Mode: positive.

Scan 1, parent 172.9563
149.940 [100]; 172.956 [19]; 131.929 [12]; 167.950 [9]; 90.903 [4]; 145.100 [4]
Reads as inorganic or metal-containing ion. Confidence 0.80. RT = 14.6 min

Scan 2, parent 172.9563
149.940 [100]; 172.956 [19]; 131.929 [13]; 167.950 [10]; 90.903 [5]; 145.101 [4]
Reads as inorganic or metal-containing ion. Confidence 0.80. RT = 14.6 min

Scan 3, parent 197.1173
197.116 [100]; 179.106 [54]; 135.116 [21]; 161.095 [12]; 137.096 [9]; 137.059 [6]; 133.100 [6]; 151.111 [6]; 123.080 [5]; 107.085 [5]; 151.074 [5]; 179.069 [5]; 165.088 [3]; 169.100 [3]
Likely Loliolide, CC1(C)CC(O)CC2(C)OC(=O)C=C12 or a close isomer (C11H16O3, [M+H]+). Class: Benzofurans. Confidence 0.82. RT = 14.4 min.
Candidates for C11H16O3 [M+H]+, with the chance of each: Loliolide, CC1(C)CC(O)CC2(C)OC(=O)C=C12 (0.43) | something else (0.57)
Annotated peaks: 197.116 C11H17O3+ (precursor) | 179.106 C11H15O2+ loss of H2O | 161.095 C11H13O+ loss of 2 H2O | 151.111 C10H15O+ loss of CH2O2 | 151.074 C9H11O2+ loss of C2H6O | 137.096 C9H13O+ loss of C2H4O2 | 137.059 C8H9O2+ loss of C3H8O | 135.116 C10H15+ loss of CH2O3 | 133.100 C10H13+ loss of CH2O2 + H2O | 123.080 C8H11O+ loss of C3H6O2 | 107.085 C8H11+ loss of C3H6O3

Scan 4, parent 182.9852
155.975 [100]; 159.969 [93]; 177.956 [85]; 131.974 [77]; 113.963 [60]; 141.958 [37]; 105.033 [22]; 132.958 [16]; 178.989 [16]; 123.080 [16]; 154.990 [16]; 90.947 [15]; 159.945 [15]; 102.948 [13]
Reads as inorganic or metal-containing ion. Confidence 0.80. RT = 14.4 min

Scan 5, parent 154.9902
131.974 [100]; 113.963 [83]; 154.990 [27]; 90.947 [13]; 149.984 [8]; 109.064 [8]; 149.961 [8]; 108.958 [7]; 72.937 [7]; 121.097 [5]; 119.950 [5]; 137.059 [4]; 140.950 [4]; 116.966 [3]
Reads as inorganic or metal-containing ion. Confidence 0.80. RT = 14.5 min

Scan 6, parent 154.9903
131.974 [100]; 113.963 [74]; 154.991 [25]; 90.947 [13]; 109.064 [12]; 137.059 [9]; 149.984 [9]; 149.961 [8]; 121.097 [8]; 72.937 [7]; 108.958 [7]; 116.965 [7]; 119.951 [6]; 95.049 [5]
Reads as inorganic or metal-containing ion. Confidence 0.80. RT = 14.6 min

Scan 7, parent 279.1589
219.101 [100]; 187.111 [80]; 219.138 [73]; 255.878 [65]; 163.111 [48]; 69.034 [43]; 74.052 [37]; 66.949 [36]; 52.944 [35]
Ion formula probably C16H23O4+. Confidence 0.89. RT = 14.5 min.
Candidates for C16H22O4 [M+H]+, with the chance of each: COC(=O)C12C=CC(=O)C3CC(C(C(C)C)C1)C32OC (0.14) | COC(=O)C12CC(C(C)C)C3CC(C(=O)C=C1OC)C32 (0.07) | something else (0.79)
Annotated peaks: 219.138 C14H19O2+ loss of C2H4O2 | 219.101 C13H15O3+ loss of C3H8O | 187.111 C13H15O+ loss of C3H8O3 | 163.111 C11H15O+ | 69.034 C4H5O+

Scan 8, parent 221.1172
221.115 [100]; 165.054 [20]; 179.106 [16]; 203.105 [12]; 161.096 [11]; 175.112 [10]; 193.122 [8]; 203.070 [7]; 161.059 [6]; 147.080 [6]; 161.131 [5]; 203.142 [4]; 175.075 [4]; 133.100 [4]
Likely formula C13H16O3 ([M+H]+, ion C13H17O3+). Confidence 0.75. RT = 14.7 min.
Annotated peaks: 221.115 C13H17O3+ (precursor) | 193.122 C12H17O2+ loss of CO | 179.106 C11H15O2+ loss of C2H2O | 175.112 C12H15O+ loss of CH2O2 | 175.075 C11H11O2+ loss of C2H6O | 165.054 C9H9O3+ loss of C4H8 | 161.096 C11H13O+ loss of C2H4O2 | 161.059 C10H9O2+ loss of C3H8O | 147.080 C10H11O+ loss of C3H6O2 | 133.100 C10H13+ loss of C3H4O3

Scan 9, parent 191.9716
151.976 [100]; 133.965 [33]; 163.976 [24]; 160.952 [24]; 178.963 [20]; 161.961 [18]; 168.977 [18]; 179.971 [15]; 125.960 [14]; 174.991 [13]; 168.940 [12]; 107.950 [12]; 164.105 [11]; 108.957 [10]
Reads as inorganic or metal-containing ion. Confidence 0.80. RT = 14.6 min

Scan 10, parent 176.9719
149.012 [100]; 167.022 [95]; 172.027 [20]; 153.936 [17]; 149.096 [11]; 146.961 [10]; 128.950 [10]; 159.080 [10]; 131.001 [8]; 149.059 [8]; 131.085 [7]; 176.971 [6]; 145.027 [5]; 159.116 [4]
Reads as metal adduct ion. Confidence 0.77. RT = 14.5 min

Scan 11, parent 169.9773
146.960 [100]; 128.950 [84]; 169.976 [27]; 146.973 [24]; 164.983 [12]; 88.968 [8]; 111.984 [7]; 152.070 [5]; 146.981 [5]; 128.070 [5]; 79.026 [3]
Reads as inorganic or metal-containing ion. Confidence 0.80. RT = 14.4 min

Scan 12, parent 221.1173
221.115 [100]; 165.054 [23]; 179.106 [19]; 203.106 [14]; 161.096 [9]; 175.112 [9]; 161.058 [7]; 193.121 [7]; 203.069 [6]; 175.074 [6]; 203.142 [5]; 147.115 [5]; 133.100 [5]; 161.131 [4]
Likely formula C13H16O3 ([M+H]+, ion C13H17O3+). Confidence 0.76. RT = 14.7 min.
Annotated peaks: 221.115 C13H17O3+ (precursor) | 203.106 C13H15O2+ loss of H2O | 193.121 C12H17O2+ loss of CO | 179.106 C11H15O2+ loss of C2H2O | 175.112 C12H15O+ loss of CH2O2 | 175.074 C11H11O2+ loss of C2H6O | 165.054 C9H9O3+ loss of C4H8 | 161.096 C11H13O+ loss of C2H4O2 | 161.058 C10H9O2+ loss of C3H8O | 133.100 C10H13+ loss of C3H4O3

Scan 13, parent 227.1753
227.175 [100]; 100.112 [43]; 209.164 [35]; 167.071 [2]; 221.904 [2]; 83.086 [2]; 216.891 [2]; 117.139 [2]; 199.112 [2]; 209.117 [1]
Tentatively 1,8-diazacyclotetradecane-2,7-dione, O=C1CCCCC(=O)NCCCCCCN1 (C12H22N2O2, [M+H]+). Confidence 0.62. RT = 14.7 min.
Candidates for C12H22N2O2 [M+H]+, with the chance of each: 1,8-diazacyclotetradecane-2,7-dione, O=C1CCCCC(=O)NCCCCCCN1 (0.62) | something else (0.38)
Annotated peaks: 227.175 C12H23N2O2+ (precursor) | 209.164 C12H21N2O+ loss of H2O | 100.112 C6H14N+ | 83.086 C6H11+

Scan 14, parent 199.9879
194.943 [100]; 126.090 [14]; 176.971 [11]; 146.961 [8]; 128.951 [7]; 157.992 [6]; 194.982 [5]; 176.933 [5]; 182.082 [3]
Reads as inorganic or metal-containing ion. Confidence 0.80. RT = 14.5 min

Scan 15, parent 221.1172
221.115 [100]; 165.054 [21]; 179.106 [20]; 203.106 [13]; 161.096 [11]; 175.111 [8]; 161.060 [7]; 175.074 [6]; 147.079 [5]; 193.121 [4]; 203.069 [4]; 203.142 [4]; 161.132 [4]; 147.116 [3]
Likely formula C13H16O3 ([M+H]+, ion C13H17O3+). Confidence 0.76. RT = 14.5 min.
Annotated peaks: 221.115 C13H17O3+ (precursor) | 203.106 C13H15O2+ loss of H2O | 193.121 C12H17O2+ loss of CO | 179.106 C11H15O2+ loss of C2H2O | 175.111 C12H15O+ loss of CH2O2 | 175.074 C11H11O2+ loss of C2H6O | 165.054 C9H9O3+ loss of C4H8 | 161.096 C11H13O+ loss of C2H4O2 | 161.060 C10H9O2+ loss of C3H8O | 147.116 C11H15+ loss of C2H2O3 | 147.079 C10H11O+ loss of C3H6O2

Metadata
Source given for the study: environmental samples
Mass spectrometer: LTQ Orbitrap Elite
Sample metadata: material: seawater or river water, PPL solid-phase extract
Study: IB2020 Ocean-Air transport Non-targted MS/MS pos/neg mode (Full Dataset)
